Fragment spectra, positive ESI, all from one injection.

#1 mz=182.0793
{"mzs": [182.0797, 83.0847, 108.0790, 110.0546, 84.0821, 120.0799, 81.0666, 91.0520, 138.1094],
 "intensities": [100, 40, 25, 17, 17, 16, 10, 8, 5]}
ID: Ion C7H13NNaO3+, likely [M+Na]+ of C7H13NO3; structure open. This scan alone may not settle the call. Observed at 1081 s.

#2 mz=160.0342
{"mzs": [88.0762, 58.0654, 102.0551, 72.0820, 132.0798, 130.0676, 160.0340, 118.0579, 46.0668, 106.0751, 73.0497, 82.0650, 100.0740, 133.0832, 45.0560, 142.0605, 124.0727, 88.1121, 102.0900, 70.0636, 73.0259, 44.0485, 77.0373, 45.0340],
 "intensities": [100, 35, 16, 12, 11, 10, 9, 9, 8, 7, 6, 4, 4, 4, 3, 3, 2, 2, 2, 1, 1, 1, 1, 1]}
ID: No annotation. Observed at 1089 s.

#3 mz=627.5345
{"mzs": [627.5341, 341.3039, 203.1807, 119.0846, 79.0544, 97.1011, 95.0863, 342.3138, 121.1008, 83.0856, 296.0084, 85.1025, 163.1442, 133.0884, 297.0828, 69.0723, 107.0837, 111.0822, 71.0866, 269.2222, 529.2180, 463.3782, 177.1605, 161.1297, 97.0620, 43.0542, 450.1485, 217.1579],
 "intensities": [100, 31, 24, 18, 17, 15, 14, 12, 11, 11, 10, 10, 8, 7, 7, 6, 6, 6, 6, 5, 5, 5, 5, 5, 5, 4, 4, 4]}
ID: Ion formula probably C41H71O4+. This scan alone may not settle the call. Observed at 1095 s.

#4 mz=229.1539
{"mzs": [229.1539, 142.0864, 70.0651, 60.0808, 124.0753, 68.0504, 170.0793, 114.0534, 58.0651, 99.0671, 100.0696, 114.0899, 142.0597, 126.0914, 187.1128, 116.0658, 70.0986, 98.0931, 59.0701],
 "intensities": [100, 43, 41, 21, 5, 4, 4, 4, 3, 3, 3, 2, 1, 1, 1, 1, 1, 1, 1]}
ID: Tentatively Tmap, CC(C(=O)N1CCCC1C(=O)[O-])[N+](C)(C)C (C11H21N2O3, [M]+). Observed at 1103 s.
Ranked candidates for C11H20N2O3 [M]+: Tmap, CC(C(=O)N1CCCC1C(=O)[O-])[N+](C)(C)C 0.70 | none of these 0.30

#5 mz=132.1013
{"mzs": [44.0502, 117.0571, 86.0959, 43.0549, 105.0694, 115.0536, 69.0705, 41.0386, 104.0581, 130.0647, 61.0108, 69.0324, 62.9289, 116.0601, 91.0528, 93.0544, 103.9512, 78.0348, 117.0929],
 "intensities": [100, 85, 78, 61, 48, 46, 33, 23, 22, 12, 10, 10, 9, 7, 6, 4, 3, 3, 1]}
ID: Likely Leucine, CC(C)CC(N)C(=O)O or a close isomer (C6H13NO2, [M+H]+). Likely class: Carboxylic acids and derivatives. Observed at 1104 s.
Ranked candidates for C6H13NO2 [M+H]+: Leucine, CC(C)CC(N)C(=O)O 0.77 | none of these 0.23

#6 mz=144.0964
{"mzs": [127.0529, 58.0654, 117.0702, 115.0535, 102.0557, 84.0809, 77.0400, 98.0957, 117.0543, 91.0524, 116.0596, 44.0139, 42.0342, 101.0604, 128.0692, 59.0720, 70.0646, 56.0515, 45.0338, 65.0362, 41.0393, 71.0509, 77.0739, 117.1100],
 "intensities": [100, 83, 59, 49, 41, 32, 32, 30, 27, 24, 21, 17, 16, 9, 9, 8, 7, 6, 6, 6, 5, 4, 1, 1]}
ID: Not annotated. Observed at 1106 s.

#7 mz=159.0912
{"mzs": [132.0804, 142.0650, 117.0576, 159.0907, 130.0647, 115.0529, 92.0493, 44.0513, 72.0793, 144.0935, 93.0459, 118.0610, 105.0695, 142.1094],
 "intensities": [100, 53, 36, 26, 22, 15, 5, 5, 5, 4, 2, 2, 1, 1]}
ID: Fragment formulas: 142.0650 C10H8N+, 132.0804 C9H10N+, 130.0647 C9H8N+, 92.0493 C6H6N+. Ion C10H11N2+, likely [M+H]+ of C10H10N2; structure open. Observed at 1119 s.
Ranked candidates for C10H10N2 [M+H]+: 1,2,3,4-tetrahydropyrrolo[2,3-b]indole, c1ccc2c3c([nH]c2c1)NCC3 0.15 | none of these 0.85

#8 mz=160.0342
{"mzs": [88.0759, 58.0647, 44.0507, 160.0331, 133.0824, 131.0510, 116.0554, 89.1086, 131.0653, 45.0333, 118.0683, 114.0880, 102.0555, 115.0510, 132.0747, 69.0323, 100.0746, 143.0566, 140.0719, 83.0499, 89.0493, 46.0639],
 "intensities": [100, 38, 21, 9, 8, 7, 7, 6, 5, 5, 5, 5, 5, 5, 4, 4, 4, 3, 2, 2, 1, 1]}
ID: Not annotated. Observed at 1127 s.

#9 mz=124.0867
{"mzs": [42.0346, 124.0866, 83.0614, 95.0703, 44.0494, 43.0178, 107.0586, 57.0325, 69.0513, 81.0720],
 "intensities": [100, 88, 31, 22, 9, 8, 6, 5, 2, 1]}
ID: Composition C6H10N3+; not identified further. This scan alone may not settle the call. Observed at 1129 s.

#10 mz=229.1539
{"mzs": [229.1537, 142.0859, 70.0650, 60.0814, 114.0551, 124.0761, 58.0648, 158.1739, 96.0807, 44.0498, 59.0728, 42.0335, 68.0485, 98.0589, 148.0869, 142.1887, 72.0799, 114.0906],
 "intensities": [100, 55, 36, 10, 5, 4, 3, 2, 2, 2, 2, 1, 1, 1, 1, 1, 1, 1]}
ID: Tentatively Tmap, CC(C(=O)N1CCCC1C(=O)[O-])[N+](C)(C)C (C11H21N2O3, [M]+). Observed at 1134 s.
Ranked candidates for C11H20N2O3 [M]+: Tmap, CC(C(=O)N1CCCC1C(=O)[O-])[N+](C)(C)C 0.70 | none of these 0.30

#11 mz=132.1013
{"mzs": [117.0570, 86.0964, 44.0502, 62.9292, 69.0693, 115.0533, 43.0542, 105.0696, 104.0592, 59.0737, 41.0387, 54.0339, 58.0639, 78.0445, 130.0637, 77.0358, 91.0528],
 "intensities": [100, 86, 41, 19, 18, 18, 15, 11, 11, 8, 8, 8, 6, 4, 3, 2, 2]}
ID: Fragment formulas: 86.0964 C5H12N+, 44.0502 C2H6N+. Likely Leucine, CC(C)CC(N)C(=O)O or a close isomer (C6H13NO2, [M+H]+). Likely class: Carboxylic acids and derivatives. Observed at 1146 s.
Ranked candidates for C6H13NO2 [M+H]+: Leucine, CC(C)CC(N)C(=O)O 0.78 | none of these 0.22

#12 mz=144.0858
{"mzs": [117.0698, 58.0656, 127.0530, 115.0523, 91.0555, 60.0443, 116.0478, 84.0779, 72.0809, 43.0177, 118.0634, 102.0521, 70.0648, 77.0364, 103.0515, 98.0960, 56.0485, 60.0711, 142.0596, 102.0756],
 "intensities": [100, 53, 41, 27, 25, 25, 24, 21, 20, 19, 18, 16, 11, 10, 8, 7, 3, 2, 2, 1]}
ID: Fragments with one fitting formula: 72.0809 C4H10N+, 70.0648 C4H8N+, 58.0656 C3H8N+. Observed at 1148 s.

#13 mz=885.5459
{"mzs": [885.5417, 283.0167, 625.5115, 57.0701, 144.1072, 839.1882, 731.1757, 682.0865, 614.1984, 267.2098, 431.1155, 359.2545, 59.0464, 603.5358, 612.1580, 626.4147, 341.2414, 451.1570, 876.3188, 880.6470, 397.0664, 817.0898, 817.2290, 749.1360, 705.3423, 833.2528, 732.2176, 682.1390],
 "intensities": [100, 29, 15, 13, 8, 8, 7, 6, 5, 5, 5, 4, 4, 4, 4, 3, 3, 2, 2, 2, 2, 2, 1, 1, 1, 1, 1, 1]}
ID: Peaks explained: 603.5358 C39H71O4+, 359.2545 C21H36NaO3+, 57.0701 C4H9+. Ion C45H83NaO13P+, likely [M+Na]+ of C45H83O13P; structure open. Observed at 1149 s.

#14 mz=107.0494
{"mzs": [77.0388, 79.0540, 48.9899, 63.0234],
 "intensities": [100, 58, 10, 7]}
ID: Fragment formulas: 79.0540 C6H7+, 77.0388 C6H5+, 63.0234 C5H3+. Ion formula probably C7H7O+. Observed at 1152 s.

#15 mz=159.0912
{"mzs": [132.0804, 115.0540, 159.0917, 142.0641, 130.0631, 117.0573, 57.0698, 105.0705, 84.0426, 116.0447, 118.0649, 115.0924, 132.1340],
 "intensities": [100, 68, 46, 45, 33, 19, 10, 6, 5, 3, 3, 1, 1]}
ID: Fragments: 142.0641 C10H8N+, 132.0804 C9H10N+, 115.0540 C9H7+. Ion C10H11N2+, likely [M+H]+ of C10H10N2; structure open. Observed at 1160 s.
Ranked candidates for C10H10N2 [M+H]+: 1,2,3,4-tetrahydropyrrolo[2,3-b]indole, c1ccc2c3c([nH]c2c1)NCC3 0.15 | none of these 0.85

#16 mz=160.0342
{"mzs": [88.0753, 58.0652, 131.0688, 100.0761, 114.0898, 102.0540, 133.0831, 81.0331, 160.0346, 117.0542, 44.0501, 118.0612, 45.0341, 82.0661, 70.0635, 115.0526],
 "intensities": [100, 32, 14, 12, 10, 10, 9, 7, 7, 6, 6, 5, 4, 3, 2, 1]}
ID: No annotation. Observed at 1161 s.

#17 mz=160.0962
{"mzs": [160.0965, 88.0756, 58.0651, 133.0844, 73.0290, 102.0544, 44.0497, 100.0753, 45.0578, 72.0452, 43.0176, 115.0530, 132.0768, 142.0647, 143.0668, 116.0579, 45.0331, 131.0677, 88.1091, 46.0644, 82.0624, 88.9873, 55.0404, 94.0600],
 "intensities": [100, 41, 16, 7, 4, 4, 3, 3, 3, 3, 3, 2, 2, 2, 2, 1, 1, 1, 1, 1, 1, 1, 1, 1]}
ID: [M+H]+ of C7H13NO3, probably Betonicine, C[N+]1(C)CC(O)CC1C(=O)[O-]. Observed at 1166 s.
Ranked candidates: Betonicine, C[N+]1(C)CC(O)CC1C(=O)[O-] as [M+H]+ 0.82 | 4-methyl-1,4-oxazepane-6-carboxylic acid, CN1CCOCC(C(=O)O)C1 as [M+H]+ 0.05 | 4-hydroxy-1,1-dimethyl-3-pyrrolidin-1-iumcarboxylic acid, C[N+]1(C)CC(O)C(C(=O)O)C1 as [M]+ 0.04 | none of these 0.09

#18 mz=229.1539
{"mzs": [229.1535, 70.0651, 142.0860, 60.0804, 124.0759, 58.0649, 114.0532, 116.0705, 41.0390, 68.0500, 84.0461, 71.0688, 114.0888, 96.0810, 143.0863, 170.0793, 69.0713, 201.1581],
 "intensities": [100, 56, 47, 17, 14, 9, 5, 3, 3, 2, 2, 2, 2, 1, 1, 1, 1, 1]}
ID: [M]+ of C11H21N2O3, probably Tmap, CC(C(=O)N1CCCC1C(=O)[O-])[N+](C)(C)C. Likely class: Carboxylic acids and derivatives. Observed at 1169 s.
Ranked candidates for C11H20N2O3 [M]+: Tmap, CC(C(=O)N1CCCC1C(=O)[O-])[N+](C)(C)C 0.70 | none of these 0.30

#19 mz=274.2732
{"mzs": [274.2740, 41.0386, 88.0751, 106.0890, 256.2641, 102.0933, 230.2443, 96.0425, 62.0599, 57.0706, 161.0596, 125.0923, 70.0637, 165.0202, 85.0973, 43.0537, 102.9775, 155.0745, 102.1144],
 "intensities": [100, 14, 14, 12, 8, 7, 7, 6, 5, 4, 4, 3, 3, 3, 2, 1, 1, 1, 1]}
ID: Assigned ions: 256.2641 C16H34NO+, 88.0751 C4H10NO+, 41.0386 C3H5+. [M+H]+ of C16H35NO2; a weak lead is Lauryldiethanolamine, CCCCCCCCCCCCN(CCO)CCO or something close to it. Observed at 1177 s.

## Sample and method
Source: Homo sapiens
Instrument: 6545 Q-TOF LC/MS
Dose: 20 uL injection
Dataset: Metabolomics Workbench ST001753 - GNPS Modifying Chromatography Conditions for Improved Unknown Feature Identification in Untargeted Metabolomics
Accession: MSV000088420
